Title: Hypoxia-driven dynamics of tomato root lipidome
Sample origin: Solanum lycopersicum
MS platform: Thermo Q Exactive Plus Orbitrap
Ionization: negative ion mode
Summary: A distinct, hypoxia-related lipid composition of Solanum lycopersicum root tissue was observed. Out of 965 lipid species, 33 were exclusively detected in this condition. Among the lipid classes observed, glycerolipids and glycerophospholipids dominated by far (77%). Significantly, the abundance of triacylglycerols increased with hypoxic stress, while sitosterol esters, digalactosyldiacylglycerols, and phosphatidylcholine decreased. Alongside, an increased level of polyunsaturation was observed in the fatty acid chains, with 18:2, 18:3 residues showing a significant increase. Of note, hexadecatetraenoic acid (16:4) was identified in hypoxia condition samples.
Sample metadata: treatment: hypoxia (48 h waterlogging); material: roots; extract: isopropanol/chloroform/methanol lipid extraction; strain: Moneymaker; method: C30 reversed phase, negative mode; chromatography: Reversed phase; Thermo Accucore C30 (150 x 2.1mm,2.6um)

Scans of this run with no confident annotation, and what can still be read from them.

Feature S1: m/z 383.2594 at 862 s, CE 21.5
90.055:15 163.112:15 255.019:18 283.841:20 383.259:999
Ion formula probably C25H35O3-. This scan alone may not settle the call.

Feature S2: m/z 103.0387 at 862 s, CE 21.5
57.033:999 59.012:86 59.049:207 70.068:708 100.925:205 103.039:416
Neutral losses: CO2 to 59.049, CH2O2 to 57.033. Formula: undetermined. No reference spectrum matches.

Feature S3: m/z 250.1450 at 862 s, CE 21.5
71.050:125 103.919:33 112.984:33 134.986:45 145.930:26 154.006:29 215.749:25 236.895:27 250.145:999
Ion formula probably C14H20NO3-.

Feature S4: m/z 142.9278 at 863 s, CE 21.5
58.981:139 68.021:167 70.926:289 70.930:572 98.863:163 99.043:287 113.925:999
Reads as inorganic or metal-containing ion. Estimated probability 0.80.

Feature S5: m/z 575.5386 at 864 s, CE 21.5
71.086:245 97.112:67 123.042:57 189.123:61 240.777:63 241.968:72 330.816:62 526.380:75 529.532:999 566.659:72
Candidate ion formulas, none certain: C33H71N2O5-, score 0.21. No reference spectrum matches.

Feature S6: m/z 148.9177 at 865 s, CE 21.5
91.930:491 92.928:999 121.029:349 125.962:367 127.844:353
Reads as inorganic or metal-containing ion. Estimated probability 0.65.

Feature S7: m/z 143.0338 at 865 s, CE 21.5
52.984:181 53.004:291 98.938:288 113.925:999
Reads as inorganic or metal-containing ion. This scan alone may not settle the call. Estimated probability 0.78. The spectrum may be mixed.

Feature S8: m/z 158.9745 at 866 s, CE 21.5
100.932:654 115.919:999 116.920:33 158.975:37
Reads as inorganic or metal-containing ion. Estimated probability 0.80.

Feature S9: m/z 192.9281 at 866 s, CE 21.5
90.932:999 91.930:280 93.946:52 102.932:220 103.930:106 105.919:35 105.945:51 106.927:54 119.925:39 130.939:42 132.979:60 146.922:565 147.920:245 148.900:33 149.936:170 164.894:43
Reads as inorganic or metal-containing ion. Estimated probability 0.80.

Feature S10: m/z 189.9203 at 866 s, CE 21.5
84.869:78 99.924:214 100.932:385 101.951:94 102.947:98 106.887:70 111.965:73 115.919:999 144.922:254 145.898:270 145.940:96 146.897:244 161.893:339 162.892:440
Reads as inorganic or metal-containing ion. Estimated probability 0.80.

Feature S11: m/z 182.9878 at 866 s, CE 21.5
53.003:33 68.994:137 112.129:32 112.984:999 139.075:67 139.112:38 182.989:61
Reads as inorganic or metal-containing ion. This scan alone may not settle the call. Estimated probability 0.78.

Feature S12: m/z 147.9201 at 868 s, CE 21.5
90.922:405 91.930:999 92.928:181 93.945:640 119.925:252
Reads as inorganic or metal-containing ion. Estimated probability 0.80.

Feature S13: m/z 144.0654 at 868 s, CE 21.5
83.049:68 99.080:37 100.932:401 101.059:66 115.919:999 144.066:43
Reads as inorganic or metal-containing ion. Estimated probability 0.80.

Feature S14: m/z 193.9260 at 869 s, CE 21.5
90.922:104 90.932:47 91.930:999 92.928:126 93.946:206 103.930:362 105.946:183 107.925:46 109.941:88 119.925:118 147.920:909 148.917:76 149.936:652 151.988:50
Reads as inorganic or metal-containing ion. Estimated probability 0.80.

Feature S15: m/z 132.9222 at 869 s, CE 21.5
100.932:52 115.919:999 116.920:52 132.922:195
Reads as inorganic or metal-containing ion. This scan alone may not settle the call. Estimated probability 0.77.

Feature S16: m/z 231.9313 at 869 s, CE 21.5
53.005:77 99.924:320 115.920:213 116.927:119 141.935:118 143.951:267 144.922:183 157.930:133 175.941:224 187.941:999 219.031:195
Reads as inorganic or metal-containing ion. Estimated probability 0.80.
